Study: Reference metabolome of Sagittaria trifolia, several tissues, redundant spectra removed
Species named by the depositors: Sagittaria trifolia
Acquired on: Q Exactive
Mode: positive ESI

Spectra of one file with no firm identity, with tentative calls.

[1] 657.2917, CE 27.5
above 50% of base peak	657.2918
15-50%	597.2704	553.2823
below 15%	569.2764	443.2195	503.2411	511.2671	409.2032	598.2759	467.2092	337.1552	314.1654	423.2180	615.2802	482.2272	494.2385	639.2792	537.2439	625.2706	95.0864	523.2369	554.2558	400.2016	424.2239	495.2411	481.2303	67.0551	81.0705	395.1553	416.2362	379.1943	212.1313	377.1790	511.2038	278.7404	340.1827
[M+H]+ of C36H40N4O8; a weak lead is Cc1c2[nH]c(c1CCC(=O)O)C=c1[nH]c(c(CCC(=O)O)c1C)=Cc1[nH]c(c(CCC(=O)O)c1C)C=c1[nH]c(c(CCC(=O)O)c1C)=C2 or something close to it. Estimated probability 0.51.
Chance of each structure for C36H40N4O8 [M+H]+: 0.19 Cc1c2[nH]c(c1CCC(=O)O)C=c1[nH]c(c(CCC(=O)O)c1C)=Cc1[nH]c(c(CCC(=O)O)c1C)C=c1[nH]c(c(CCC(=O)O)c1C)=C2; 0.09 Cc1c2[nH]c(c1CCC(=O)O)C=c1[nH]c(c(CCC(=O)O)c1C)=Cc1[nH]c(c(C)c1CCC(=O)O)C=c1[nH]c(c(CCC(=O)O)c1C)=C2; 0.04 Cc1c2[nH]c(c1CCC(=O)O)C=c1[nH]c(c(CCC(=O)O)c1C)=Cc1[nH]c(c(C)c1CCC(=O)O)C=c1[nH]c(c(C)c1CCC(=O)O)=C2; 0.68 none of these
Fragment ions: 67.0551 = C5H7+; 81.0705 = C6H9+; 95.0864 = C7H11+; 314.1654 = C21H20N3+; 337.1552 = C20H21N2O3+; 400.2016 = C25H26N3O2+; 409.2032 = C26H25N4O+; 424.2239 = C24H30N3O4+; 443.2195 = C24H31N2O6+; 467.2092 = C28H27N4O3+; 481.2303 = C22H33N4O8+; 494.2385 = C23H34N4O8+•; 503.2411 = C26H35N2O8+; 511.2038 = C34H27N2O3+; 511.2671 = C28H37N3O6+•; 523.2369 = C33H33NO5+•; 553.2823 = C33H37N4O4+; 554.2558 = C34H36NO6+; 569.2764 = C33H37N4O5+; 597.2704 = C34H37N4O6+; 657.2918 = precursor

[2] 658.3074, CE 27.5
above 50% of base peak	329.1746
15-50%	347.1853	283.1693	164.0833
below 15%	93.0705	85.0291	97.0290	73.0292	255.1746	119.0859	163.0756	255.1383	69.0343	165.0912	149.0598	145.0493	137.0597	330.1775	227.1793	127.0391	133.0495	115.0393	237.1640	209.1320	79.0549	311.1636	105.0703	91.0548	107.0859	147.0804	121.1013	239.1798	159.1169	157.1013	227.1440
Likely formula C31H44O14 ([M+NH4]+, ion C31H48NO14+). Estimated probability 0.81.
Fragment ions: 69.0343 = C4H5O+; 73.0292 = C3H5O2+; 85.0291 = C4H5O2+; 93.0705 = C7H9+; 97.0290 = C5H5O2+; 119.0859 = C9H11+; 163.0756 = C10H11O2+; 164.0833 = C10H12O2+•; 165.0912 = C10H13O2+; 255.1383 = C17H19O2+; 255.1746 = C18H23O+; 283.1693 = C19H23O2+; 329.1746 = C20H25O4+; 347.1853 = C20H27O5+

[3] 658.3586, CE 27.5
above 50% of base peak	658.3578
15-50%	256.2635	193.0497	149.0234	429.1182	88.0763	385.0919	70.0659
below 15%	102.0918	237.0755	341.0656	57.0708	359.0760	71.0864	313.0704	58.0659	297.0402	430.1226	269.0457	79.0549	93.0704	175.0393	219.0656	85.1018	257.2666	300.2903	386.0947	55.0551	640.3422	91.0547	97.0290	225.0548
Candidate ion formulas, none certain: C36H52NO10+ (score 0.61, explains 83%). Assuming C36H52NO10+: fragments: 429.1182 C22H21O9+, 385.0919 C20H17O8+, 359.0760 C18H15O8+, 341.0656 C18H13O7+, 313.0704 C17H13O6+, 297.0402 C16H9O6+, 256.2635 C16H34NO+, 237.0755 C12H13O5+, 193.0497 C10H9O4+, 149.0234 C8H5O3+, 71.0864 C5H11+, 57.0708 C4H9+. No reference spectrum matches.

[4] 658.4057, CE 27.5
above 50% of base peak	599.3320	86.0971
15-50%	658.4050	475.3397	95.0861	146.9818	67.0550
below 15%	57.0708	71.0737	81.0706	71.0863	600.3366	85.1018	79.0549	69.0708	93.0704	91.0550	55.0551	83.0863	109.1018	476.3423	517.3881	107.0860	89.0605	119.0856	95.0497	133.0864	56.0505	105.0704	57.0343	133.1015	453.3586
Losses from the precursor: C3H9N to 599.3320. Small ions: 95.0861 C7H11+, 86.0971 C5H12N+. Often a marker: 86.0971 (leucine or isoleucine immonium); isomers are possible. Candidate ion formulas, none certain: C32H62NNaO9P+ (score 0.13, explains 62%). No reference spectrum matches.

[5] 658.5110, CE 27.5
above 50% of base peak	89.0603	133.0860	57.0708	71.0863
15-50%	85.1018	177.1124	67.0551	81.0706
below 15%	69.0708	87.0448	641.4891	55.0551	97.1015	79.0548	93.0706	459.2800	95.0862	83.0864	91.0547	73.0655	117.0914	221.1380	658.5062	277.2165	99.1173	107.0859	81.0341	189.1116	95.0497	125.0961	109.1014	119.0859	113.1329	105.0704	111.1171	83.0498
[M+NH4]+ of C33H68O11; a weak lead is C13-Alcohol-10-ethoxylate, CCCCCCCCCCCCCOCCOCCOCCOCCOCCOCCOCCOCCOCCOCCO or something close to it. Class: Organooxygen compounds. Estimated probability 0.52.
Chance of each structure for C33H68O11 [M+NH4]+: 0.38 C13-Alcohol-10-ethoxylate, CCCCCCCCCCCCCOCCOCCOCCOCCOCCOCCOCCOCCOCCOCCO; 0.04 CC(C)CCCCCCCCCCOCCOCCOCCOCCOCCOCCOCCOCCOCCOCCO; 0.58 none of these
Fragment ions: 55.0551 = C4H7+; 57.0708 = C4H9+; 67.0551 = C5H7+; 69.0708 = C5H9+; 71.0863 = C5H11+; 73.0655 = C4H9O+; 79.0548 = C6H7+; 81.0341 = C5H5O+; 81.0706 = C6H9+; 83.0498 = C5H7O+; 83.0864 = C6H11+; 85.1018 = C6H13+; 87.0448 = C4H7O2+; 89.0603 = C4H9O2+; 91.0547 = C7H7+; 93.0706 = C7H9+; 95.0497 = C6H7O+; 95.0862 = C7H11+; 97.1015 = C7H13+; 99.1173 = C7H15+; 105.0704 = C8H9+; 107.0859 = C8H11+; 109.1014 = C8H13+; 111.1171 = C8H15+; 113.1329 = C8H17+; 117.0914 = C6H13O2+; 119.0859 = C9H11+; 125.0961 = C8H13O+; 133.0860 = C6H13O3+; 177.1124 = C8H17O4+; 189.1116 = C9H17O4+; 221.1380 = C10H21O5+; 277.2165 = C18H29O2+; 459.2800 = C20H43O11+; 658.5062 = precursor

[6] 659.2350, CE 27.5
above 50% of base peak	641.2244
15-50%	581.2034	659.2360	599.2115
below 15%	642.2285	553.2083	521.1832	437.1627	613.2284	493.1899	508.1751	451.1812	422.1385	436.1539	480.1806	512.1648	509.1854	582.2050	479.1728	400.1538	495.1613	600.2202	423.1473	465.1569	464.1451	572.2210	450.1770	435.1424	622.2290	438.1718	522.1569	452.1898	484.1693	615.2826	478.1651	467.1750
Likely Cc1c(CCC(=O)O)c2cc3[nH]c(cc4nc(cc5nc(cc1[nH]2)C(=O)C5(C)CC(=O)O)C(=O)C4(C)CC(=O)O)c(C)c3CCC(=O)O (C34H34N4O10, [M+H]+). Class: Tetrapyrroles and derivatives. Estimated probability 0.73.
Chance of each structure for C34H34N4O10 [M+H]+: 0.73 Cc1c(CCC(=O)O)c2cc3[nH]c(cc4nc(cc5nc(cc1[nH]2)C(=O)C5(C)CC(=O)O)C(=O)C4(C)CC(=O)O)c(C)c3CCC(=O)O; 0.27 none of these
Fragment ions: 422.1385 = C27H20NO4+; 451.1812 = C32H23N2O+; 479.1728 = C28H23N4O4+; 480.1806 = C30H26NO5+; 521.1832 = C30H25N4O5+; 581.2034 = C32H29N4O7+; 613.2284 = C33H33N4O8+; 641.2244 = C34H33N4O9+; 659.2360 = precursor

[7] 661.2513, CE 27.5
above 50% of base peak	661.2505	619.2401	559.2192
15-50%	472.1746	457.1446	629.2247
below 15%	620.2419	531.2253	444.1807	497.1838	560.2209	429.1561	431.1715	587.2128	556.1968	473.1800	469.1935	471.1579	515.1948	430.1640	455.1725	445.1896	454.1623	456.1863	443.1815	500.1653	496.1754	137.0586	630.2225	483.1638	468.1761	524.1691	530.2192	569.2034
Losses from the precursor: CH4O to 629.2247, C2H2O to 619.2401. Formula: undetermined. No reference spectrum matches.

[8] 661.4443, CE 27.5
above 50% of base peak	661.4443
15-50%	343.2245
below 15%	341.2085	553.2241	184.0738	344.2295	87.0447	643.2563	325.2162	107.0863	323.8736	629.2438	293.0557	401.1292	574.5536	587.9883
Best ion formula, uncertain: C40H62NaO6+. Estimated probability 0.61.
Fragment ions: 87.0447 = C4H7O2+; 341.2085 = C20H30NaO3+; 343.2245 = C20H32NaO3+; 661.4443 = precursor

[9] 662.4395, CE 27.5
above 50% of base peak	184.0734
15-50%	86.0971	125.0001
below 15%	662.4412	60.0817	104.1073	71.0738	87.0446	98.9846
Probably PS O-28:2, C34H64NO9P, as [M+H]+. Estimated probability 0.72.
Fragment ions: 60.0817 = C3H10N+; 86.0971 = C5H12N+; 125.0001 = C2H6O4P+; 184.0734 = C5H15NO4P+; 662.4412 = precursor

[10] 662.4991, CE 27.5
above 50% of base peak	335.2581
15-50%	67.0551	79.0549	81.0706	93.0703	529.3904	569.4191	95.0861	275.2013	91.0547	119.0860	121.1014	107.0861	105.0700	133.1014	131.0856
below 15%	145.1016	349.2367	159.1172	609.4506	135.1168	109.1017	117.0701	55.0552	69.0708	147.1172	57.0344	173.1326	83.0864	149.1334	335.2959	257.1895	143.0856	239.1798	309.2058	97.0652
Best ion formula, uncertain: C39H68NO7+. Estimated probability 0.59.
Fragment ions: 55.0552 = C4H7+; 57.0344 = C3H5O+; 67.0551 = C5H7+; 69.0708 = C5H9+; 79.0549 = C6H7+; 81.0706 = C6H9+; 83.0864 = C6H11+; 91.0547 = C7H7+; 93.0703 = C7H9+; 95.0861 = C7H11+; 97.0652 = C6H9O+; 105.0700 = C8H9+; 107.0861 = C8H11+; 109.1017 = C8H13+; 117.0701 = C9H9+; 119.0860 = C9H11+; 121.1014 = C9H13+; 131.0856 = C10H11+; 133.1014 = C10H13+; 135.1168 = C10H15+; 143.0856 = C11H11+; 145.1016 = C11H13+; 147.1172 = C11H15+; 149.1334 = C11H17+; 159.1172 = C12H15+; 173.1326 = C13H17+; 239.1798 = C18H23+; 257.1895 = C18H25O+; 275.2013 = C18H27O2+; 309.2058 = C18H29O4+; 335.2581 = C21H35O3+; 335.2959 = C22H39O2+; 529.3904 = C33H53O5+; 569.4191 = C36H57O5+; 609.4506 = C39H61O5+

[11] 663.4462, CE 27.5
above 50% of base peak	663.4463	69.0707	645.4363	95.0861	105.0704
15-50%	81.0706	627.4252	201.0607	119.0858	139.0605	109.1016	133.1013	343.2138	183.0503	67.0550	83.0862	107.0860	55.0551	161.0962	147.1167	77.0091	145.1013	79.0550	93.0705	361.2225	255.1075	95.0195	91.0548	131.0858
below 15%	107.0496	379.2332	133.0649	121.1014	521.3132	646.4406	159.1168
Losses from the precursor: H2O to 645.4363, 2 H2O to 627.4252. Small ions: 159.1168 C12H15+, 147.1167 C11H15+, 145.1013 C11H13+, 133.1013 C10H13+, 131.0858 C10H11+, 121.1014 C9H13+, 119.0858 C9H11+, 109.1016 C8H13+, 107.0860 C8H11+, 107.0496 C7H7O+, 105.0704 C8H9+, 95.0861 C7H11+, 93.0705 C7H9+, 91.0548 C7H7+. Often a marker: 91.0548 (benzyl or tropylium); isomers are possible. Formula: undetermined. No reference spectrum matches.

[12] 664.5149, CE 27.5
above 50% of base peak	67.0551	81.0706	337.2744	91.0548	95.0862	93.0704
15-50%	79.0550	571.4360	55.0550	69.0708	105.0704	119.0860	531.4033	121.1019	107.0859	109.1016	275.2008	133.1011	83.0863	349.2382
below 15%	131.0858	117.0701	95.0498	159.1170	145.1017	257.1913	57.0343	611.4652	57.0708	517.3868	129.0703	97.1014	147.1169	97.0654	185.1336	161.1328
Best ion formula, uncertain: C39H70NO7+.
Fragment ions: 55.0550 = C4H7+; 57.0343 = C3H5O+; 57.0708 = C4H9+; 67.0551 = C5H7+; 69.0708 = C5H9+; 79.0550 = C6H7+; 81.0706 = C6H9+; 83.0863 = C6H11+; 91.0548 = C7H7+; 93.0704 = C7H9+; 95.0498 = C6H7O+; 95.0862 = C7H11+; 97.0654 = C6H9O+; 97.1014 = C7H13+; 105.0704 = C8H9+; 107.0859 = C8H11+; 109.1016 = C8H13+; 117.0701 = C9H9+; 119.0860 = C9H11+; 121.1019 = C9H13+; 129.0703 = C10H9+; 131.0858 = C10H11+; 133.1011 = C10H13+; 145.1017 = C11H13+; 147.1169 = C11H15+; 159.1170 = C12H15+; 161.1328 = C12H17+; 185.1336 = C14H17+; 257.1913 = C18H25O+; 275.2008 = C18H27O2+; 337.2744 = C21H37O3+; 349.2382 = C21H33O4+; 571.4360 = C36H59O5+

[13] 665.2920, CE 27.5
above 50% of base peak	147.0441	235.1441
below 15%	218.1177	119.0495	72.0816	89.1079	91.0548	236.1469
Small ions: 91.0548 C7H7+, 89.1079 C4H13N2+. Candidate ion formulas, none certain: C32H45N2O13+ (score 0.33, explains 84%). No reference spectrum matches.

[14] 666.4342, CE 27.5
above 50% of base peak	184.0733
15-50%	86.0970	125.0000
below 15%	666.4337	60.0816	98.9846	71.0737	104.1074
A weak lead: PC 25:1;O2, C33H64NO10P, [M+H]+. Estimated probability 0.70.
Fragment ions: 60.0816 = C3H10N+; 86.0970 = C5H12N+; 125.0000 = C2H6O4P+; 184.0733 = C5H15NO4P+; 666.4337 = precursor

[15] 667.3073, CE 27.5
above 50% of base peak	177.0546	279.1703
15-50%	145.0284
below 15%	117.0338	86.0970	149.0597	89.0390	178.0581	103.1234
Candidate ion formulas, none certain: C32H47N2O13+ (score 0.30, explains 90%). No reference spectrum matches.
